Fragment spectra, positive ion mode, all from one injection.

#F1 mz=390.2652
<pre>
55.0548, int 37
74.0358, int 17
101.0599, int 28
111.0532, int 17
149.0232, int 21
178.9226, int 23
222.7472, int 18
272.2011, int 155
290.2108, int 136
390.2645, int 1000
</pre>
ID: Ion formula C23H36NO4+; adduct and structure open. This scan alone may not settle the call. Estimated probability 0.95. RT 4.2 min.
Peaks:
- 390.2645 C23H36NO4+ precursor
- 290.2108 C18H28NO2+
- 272.2011 C18H26NO+
- 149.0232 C8H5O3+
- 101.0599 C5H9O2+
- 55.0548 C4H7+

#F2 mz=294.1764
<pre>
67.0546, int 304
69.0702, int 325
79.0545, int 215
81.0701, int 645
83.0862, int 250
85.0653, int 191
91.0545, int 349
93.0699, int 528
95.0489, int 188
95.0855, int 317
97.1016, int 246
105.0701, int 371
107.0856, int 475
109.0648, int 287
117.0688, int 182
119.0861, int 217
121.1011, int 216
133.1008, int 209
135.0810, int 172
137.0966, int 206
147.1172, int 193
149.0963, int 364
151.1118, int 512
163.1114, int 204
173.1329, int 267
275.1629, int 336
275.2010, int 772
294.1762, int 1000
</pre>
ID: Tentative composition C15H26NaO4+. The selected precursor is its M+1 isotope peak. Estimated probability 0.59. RT 3.9 min.

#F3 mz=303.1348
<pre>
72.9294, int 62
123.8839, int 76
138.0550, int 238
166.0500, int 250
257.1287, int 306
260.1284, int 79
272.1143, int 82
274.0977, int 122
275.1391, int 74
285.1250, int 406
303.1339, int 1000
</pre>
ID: C16H19N2O4+; most likely C16H18N2O4 as [M+H]+. No structure assigned. Estimated probability 0.85. RT 3.7 min.
Peaks:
- 303.1339 C16H19N2O4+ precursor
- 275.1391 C15H19N2O3+ (CO lost)
- 260.1284 C15H18NO3+ (HNCO lost)
- 257.1287 C15H17N2O2+ (CH2O2 lost)
- 166.0500 C8H8NO3+
- 138.0550 C7H8NO2+

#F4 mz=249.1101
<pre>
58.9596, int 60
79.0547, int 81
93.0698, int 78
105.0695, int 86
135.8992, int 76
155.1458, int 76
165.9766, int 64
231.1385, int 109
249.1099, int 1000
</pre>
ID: Tentative composition C12H18NaO4+. This scan alone may not settle the call. RT 3.9 min.

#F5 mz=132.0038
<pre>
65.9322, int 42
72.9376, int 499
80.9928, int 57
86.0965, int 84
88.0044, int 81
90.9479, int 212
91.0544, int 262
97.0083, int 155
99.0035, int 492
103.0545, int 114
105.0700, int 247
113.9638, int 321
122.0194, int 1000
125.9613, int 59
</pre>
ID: Formula: undetermined. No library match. RT 4.0 min.

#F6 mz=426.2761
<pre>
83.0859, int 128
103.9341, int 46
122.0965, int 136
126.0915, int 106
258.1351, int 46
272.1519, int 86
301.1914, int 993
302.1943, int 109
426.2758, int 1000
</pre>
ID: Tentative composition C25H36N3O3+. Estimated probability 0.69. RT 4.1 min.
Peaks:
- 426.2758 C25H36N3O3+ precursor
- 301.1914 C18H25N2O2+
- 126.0915 C7H12NO+
- 122.0965 C8H12N+
- 83.0859 C6H11+

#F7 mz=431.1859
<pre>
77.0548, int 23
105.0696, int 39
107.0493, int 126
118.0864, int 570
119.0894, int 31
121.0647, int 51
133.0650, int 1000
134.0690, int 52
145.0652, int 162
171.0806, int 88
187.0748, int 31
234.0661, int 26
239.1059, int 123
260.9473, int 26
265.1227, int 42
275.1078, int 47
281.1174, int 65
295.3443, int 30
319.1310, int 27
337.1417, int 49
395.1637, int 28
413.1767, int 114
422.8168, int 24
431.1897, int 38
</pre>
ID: Ion formula C27H27O5+; adduct and structure open. This scan alone may not settle the call. Estimated probability 0.91. RT 4.1 min.
Peaks:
- 431.1897 C27H27O5+ precursor
- 281.1174 C18H17O3+
- 275.1078 C19H15O2+
- 265.1227 C18H17O2+
- 239.1059 C16H15O2+
- 171.0806 C12H11O+
- 145.0652 C10H9O+
- 133.0650 C9H9O+
- 121.0647 C8H9O+
- 107.0493 C7H7O+

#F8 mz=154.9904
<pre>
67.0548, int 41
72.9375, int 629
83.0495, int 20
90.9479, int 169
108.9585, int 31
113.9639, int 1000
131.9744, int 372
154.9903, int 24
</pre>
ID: Reads as inorganic or metal-containing ion. Estimated probability 0.80. RT 3.7 min.

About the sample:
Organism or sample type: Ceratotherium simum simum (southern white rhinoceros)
Mass spectrometer: Q Exactive
Study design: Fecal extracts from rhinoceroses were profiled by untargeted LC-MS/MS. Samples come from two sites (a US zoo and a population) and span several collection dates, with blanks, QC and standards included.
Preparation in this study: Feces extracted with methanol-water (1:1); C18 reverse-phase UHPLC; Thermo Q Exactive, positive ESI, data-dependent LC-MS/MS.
Setting: zoo
Health: healthy
Sex: female
Method: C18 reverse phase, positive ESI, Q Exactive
Latitude and longitude as deposited: 32.88 N, 117.23 W
Material: feces
Extract: methanol-water (1:1)
Data set: SD Zoo - Rhino fecal samples 2019
Tags: Rhino, fecal
MassIVE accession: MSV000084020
